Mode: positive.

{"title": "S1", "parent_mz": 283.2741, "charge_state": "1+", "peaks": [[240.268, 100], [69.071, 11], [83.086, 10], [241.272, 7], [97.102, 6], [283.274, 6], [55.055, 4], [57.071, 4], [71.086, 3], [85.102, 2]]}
C17H35N2O+; most likely C17H34N2O as [M+H]+. No structure assigned. tR 6.1 min.

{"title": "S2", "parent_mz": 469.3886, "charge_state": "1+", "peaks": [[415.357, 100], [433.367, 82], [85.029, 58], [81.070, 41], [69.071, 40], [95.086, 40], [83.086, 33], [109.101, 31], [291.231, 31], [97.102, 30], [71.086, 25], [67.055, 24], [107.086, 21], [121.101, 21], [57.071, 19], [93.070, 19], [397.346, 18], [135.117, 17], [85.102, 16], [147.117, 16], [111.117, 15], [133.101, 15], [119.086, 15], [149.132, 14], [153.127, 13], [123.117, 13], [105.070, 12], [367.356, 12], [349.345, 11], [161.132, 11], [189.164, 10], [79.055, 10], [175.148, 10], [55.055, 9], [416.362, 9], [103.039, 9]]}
Tentative composition C28H53O5+. A better scan would help confirm this. tR 6.1 min.
Peaks:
189.164 = C14H21+
175.148 = C13H19+
161.132 = C12H17+
153.127 = C10H17O+
149.132 = C11H17+
147.117 = C11H15+
135.117 = C10H15+
133.101 = C10H13+
123.117 = C9H15+
121.101 = C9H13+
119.086 = C9H11+
111.117 = C8H15+
109.101 = C8H13+
107.086 = C8H11+
105.070 = C8H9+
103.039 = C4H7O3+
97.102 = C7H13+
95.086 = C7H11+
93.070 = C7H9+
85.102 = C6H13+
85.029 = C4H5O2+
83.086 = C6H11+
81.070 = C6H9+
79.055 = C6H7+
71.086 = C5H11+
69.071 = C5H9+
67.055 = C5H7+
57.071 = C4H9+
55.055 = C4H7+

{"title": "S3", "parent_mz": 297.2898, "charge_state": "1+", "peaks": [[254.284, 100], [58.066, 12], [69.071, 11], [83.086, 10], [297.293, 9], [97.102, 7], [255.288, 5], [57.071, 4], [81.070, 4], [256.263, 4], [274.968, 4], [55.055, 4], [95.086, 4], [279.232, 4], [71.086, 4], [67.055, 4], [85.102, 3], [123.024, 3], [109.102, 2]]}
Tentative composition C18H37N2O+. tR 6.2 min.

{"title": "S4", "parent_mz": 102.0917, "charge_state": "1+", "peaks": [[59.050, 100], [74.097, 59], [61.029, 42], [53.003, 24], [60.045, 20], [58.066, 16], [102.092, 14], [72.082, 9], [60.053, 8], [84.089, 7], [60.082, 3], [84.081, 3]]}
Tentative composition C5H12NO+. tR 6.2 min.
Peaks:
102.092 = C5H12NO+ (precursor)
74.097 = C4H12N+ (loss of CO)
72.082 = C4H10N+ (loss of CH2O)
60.045 = C2H6NO+ (loss of C3H6)
59.050 = C3H7O+ (loss of C2H5N)
58.066 = C3H8N+ (loss of C2H4O)

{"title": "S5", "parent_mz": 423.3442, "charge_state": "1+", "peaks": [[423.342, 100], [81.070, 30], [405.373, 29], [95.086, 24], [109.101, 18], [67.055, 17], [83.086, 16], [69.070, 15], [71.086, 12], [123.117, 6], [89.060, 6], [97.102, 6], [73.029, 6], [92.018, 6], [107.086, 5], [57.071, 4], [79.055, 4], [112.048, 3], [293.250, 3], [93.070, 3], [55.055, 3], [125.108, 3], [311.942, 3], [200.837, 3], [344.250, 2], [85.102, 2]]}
Low-mass fragments fit 125.108 C7H13N2+, 123.117 C9H15+, 109.101 C8H13+, 107.086 C8H11+, 97.102 C7H13+, 95.086 C7H11+, 93.070 C7H9+, 89.060 C4H9O2+, 85.102 C6H13+, 83.086 C6H11+, 81.070 C6H9+, 79.055 C6H7+, 73.029 C3H5O2+, 71.086 C5H11+, 69.070 C5H9+, 55.055 C4H7+. tR 6.2 min.

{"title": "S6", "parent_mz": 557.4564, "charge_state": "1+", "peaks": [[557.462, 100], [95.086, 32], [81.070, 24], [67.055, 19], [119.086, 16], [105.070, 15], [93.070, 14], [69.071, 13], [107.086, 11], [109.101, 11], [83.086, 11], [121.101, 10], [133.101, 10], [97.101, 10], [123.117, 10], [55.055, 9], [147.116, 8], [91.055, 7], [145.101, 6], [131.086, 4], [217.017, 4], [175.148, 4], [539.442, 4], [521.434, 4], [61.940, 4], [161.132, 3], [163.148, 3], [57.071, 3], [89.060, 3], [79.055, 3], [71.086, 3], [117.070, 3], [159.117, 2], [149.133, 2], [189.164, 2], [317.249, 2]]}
Low-mass fragments fit 163.148 C12H19+, 159.117 C12H15+, 149.133 C11H17+, 145.101 C11H13+, 133.101 C10H13+, 131.086 C10H11+, 121.101 C9H13+, 119.086 C9H11+, 117.070 C9H9+, 109.101 C8H13+, 107.086 C8H11+, 105.070 C8H9+, 97.101 C7H13+, 95.086 C7H11+, 93.070 C7H9+, 91.055 C7H7+, 89.060 C4H9O2+, 83.086 C6H11+, 81.070 C6H9+, 79.055 C6H7+, 71.086 C5H11+, 69.071 C5H9+. tR 6.2 min.

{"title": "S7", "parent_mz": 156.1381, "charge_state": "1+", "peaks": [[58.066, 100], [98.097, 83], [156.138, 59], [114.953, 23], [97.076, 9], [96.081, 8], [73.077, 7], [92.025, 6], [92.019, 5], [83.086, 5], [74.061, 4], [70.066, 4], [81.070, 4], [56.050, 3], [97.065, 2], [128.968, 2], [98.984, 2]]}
Tentatively Triacetonamine, CC1(C)CC(=O)CC(C)(C)N1 (C9H17NO, [M+H]+). tR 6.2 min.
Possible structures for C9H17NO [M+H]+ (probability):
Triacetonamine, CC1(C)CC(=O)CC(C)(C)N1: 65%
other: 35%
Peaks:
156.138 = C9H18NO+ (precursor)
98.097 = C6H12N+ (loss of C3H6O)
96.081 = C6H10N+ (loss of C3H8O)
83.086 = C6H11+ (loss of C3H7NO)
74.061 = C3H8NO+ (loss of C6H10)
58.066 = C3H8N+ (loss of C6H10O)

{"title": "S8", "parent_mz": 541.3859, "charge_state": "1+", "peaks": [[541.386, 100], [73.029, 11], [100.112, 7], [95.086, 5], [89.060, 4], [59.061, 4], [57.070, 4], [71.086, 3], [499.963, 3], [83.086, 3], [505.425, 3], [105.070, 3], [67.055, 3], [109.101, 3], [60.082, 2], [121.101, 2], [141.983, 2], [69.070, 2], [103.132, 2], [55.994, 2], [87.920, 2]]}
Low-mass fragments fit 121.101 C9H13+, 109.101 C8H13+, 105.070 C8H9+, 100.112 C6H14N+, 95.086 C7H11+, 89.060 C4H9O2+, 83.086 C6H11+, 73.029 C3H5O2+, 71.086 C5H11+, 69.070 C5H9+, 67.055 C5H7+, 57.070 C4H9+. tR 6.2 min.

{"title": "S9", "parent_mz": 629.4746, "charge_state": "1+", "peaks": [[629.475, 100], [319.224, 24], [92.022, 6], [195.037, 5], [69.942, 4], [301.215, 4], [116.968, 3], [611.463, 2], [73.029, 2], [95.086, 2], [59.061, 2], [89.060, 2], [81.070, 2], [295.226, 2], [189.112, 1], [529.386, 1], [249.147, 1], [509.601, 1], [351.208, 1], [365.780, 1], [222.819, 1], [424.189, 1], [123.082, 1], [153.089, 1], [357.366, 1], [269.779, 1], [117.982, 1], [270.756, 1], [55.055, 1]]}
Tentative composition C37H66NaO6+. The call may need more than this one scan. tR 6.2 min.

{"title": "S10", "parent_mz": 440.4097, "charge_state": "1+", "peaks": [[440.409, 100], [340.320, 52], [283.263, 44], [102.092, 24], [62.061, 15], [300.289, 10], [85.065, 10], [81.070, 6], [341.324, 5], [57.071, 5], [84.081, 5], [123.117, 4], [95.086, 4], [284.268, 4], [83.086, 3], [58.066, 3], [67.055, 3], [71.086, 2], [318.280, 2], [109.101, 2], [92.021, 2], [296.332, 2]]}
C27H54NO3+; most likely C27H53NO3 as [M+H]+. No structure assigned. tR 6.2 min.

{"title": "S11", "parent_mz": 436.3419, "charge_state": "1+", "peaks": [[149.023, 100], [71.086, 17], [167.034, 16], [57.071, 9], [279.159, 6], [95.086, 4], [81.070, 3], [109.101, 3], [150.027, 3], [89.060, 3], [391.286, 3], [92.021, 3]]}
C26H46NO4+; most likely C26H42O4 as [M+NH4]+. No structure assigned. tR 6.3 min.
Possible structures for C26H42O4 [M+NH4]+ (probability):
Dinonyl phthalate, CCCCCCCCCOC(=O)c1ccccc1C(=O)OCCCCCCCCC: 11%
Octyl decyl phthalate, CCCCCCCCCCOC(=O)c1ccccc1C(=O)OCCCCCCCC: 5%
1-O-heptyl 2-O-undecyl benzene-1,2-dicarboxylate, CCCCCCCCCCCOC(=O)c1ccccc1C(=O)OCCCCCCC: 4%
bis(2-ethylheptyl) benzene-1,2-dicarboxylate, CCCCCC(CC)COC(=O)c1ccccc1C(=O)OCC(CC)CCCCC: 3%
other: 77%
Peaks:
167.034 = C8H7O4+
149.023 = C8H5O3+
95.086 = C7H11+
71.086 = C5H11+
57.071 = C4H9+

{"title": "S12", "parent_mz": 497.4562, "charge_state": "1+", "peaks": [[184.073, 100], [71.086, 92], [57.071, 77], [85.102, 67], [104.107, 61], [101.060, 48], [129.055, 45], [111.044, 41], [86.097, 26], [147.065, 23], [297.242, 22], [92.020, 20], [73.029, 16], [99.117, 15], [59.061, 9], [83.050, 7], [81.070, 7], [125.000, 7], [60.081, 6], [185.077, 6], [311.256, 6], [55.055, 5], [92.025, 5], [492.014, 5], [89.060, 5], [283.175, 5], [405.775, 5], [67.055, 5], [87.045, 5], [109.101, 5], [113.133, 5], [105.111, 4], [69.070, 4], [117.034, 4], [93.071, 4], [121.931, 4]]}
Low-mass fragments fit 129.055 C6H9O3+, 111.044 C6H7O2+, 104.107 C5H14NO+, 101.060 C5H9O2+, 99.117 C7H15+, 89.060 C4H9O2+, 86.097 C5H12N+, 85.102 C6H13+, 83.050 C5H7O+, 81.070 C6H9+, 73.029 C3H5O2+, 71.086 C5H11+, 60.081 C3H10N+. tR 6.3 min.

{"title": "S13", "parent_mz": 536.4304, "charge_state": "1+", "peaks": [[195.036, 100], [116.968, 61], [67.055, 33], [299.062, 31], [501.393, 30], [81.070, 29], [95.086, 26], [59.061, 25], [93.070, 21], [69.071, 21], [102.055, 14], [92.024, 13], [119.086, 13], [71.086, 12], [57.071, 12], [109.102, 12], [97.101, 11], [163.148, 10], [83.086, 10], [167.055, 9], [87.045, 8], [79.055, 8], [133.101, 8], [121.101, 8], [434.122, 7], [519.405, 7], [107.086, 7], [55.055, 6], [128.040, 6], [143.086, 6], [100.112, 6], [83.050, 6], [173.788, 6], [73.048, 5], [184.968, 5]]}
Low-mass fragments fit 143.086 C11H11+, 133.101 C10H13+, 121.101 C9H13+, 119.086 C9H11+, 109.102 C8H13+, 107.086 C8H11+, 102.055 C4H8NO2+, 100.112 C6H14N+, 97.101 C7H13+, 95.086 C7H11+, 93.070 C7H9+, 87.045 C4H7O2+, 83.086 C6H11+, 83.050 C5H7O+, 81.070 C6H9+, 79.055 C6H7+, 69.071 C5H9+, 59.061 C2H7N2+. tR 6.3 min.

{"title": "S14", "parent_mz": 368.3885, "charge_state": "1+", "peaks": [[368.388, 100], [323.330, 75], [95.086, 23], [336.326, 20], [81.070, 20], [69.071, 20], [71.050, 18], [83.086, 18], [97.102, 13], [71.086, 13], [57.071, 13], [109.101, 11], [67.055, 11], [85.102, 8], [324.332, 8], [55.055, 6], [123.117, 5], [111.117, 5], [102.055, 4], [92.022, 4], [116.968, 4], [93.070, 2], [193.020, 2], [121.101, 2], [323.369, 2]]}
The ion is C24H50NO+. tR 6.3 min.
Peaks:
368.388 = C24H50NO+ (precursor)
123.117 = C9H15+
111.117 = C8H15+
109.101 = C8H13+
97.102 = C7H13+
95.086 = C7H11+
85.102 = C6H13+
83.086 = C6H11+
81.070 = C6H9+
71.086 = C5H11+
71.050 = C4H7O+
69.071 = C5H9+
67.055 = C5H7+
57.071 = C4H9+
55.055 = C4H7+

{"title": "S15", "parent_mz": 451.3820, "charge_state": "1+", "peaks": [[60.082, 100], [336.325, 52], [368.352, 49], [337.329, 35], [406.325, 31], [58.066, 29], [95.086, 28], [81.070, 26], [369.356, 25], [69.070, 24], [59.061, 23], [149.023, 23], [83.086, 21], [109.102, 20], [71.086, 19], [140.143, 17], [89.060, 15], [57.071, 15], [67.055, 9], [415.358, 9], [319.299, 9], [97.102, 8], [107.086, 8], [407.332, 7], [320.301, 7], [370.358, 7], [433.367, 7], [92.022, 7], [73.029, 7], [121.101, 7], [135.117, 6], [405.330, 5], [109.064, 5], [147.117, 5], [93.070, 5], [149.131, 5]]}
Precursor loses C2H7N to 406.325. Low-mass fragments fit 140.143 C9H18N+, 135.117 C10H15+, 121.101 C9H13+, 109.102 C8H13+, 107.086 C8H11+, 97.102 C7H13+, 95.086 C7H11+, 89.060 C4H9O2+, 83.086 C6H11+, 81.070 C6H9+, 71.086 C5H11+, 69.070 C5H9+, 67.055 C5H7+, 59.061 C2H7N2+. tR 6.3 min.

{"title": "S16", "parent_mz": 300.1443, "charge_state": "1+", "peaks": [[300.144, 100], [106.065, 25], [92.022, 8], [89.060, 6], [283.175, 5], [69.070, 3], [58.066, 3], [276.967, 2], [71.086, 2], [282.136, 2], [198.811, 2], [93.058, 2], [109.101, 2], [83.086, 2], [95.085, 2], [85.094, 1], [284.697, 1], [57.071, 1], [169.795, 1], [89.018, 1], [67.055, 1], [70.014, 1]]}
Low-mass fragments fit 109.101 C8H13+, 106.065 C7H8N+, 95.085 C7H11+, 89.060 C4H9O2+, 83.086 C6H11+, 71.086 C5H11+, 69.070 C5H9+, 58.066 C3H8N+, 57.071 C4H9+. tR 6.3 min.

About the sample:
Organism: Homo sapiens
Instrument: Q-Exactive MS
Study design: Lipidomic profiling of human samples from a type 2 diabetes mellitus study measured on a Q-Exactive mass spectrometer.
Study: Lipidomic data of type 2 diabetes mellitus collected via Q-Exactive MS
